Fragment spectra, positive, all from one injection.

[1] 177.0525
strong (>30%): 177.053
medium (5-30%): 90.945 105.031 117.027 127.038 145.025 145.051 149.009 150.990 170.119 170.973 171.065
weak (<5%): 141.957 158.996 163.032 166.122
Ion formula probably C8H10NaO3+. Possibly formed in the source. RT = 1.3 min

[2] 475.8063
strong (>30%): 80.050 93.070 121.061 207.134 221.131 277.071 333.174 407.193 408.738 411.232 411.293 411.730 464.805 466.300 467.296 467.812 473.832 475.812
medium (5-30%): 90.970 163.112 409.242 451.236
Small ions: 93.070 C7H9+, 80.050 C5H6N+. No formula scored well. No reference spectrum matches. RT = 12.4 min

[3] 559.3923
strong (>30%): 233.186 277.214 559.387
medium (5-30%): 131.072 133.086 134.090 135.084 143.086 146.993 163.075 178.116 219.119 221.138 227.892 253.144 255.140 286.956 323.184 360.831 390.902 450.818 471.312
Small ions: 143.086 C11H11+. No formula scored well. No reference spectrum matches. RT = 7.8 min

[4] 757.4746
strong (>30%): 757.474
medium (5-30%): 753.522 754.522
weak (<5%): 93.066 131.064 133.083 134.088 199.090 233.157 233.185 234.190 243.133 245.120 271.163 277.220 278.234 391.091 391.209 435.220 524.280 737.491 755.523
Ion formula probably C38H70NaO13+. This ion alone may not settle the call. RT = 9.5 min

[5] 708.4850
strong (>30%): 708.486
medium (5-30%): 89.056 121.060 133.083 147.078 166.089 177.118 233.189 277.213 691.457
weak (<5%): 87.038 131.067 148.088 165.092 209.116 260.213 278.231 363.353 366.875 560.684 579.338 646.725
The ion is C36H70NO12+. This scan alone may not settle the call. RT = 8.1 min

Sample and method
Sample origin: Citrus sinensis
Mass spectrometer: maXis 4G
Material: leaf
Extract: ethanol (100%)
Data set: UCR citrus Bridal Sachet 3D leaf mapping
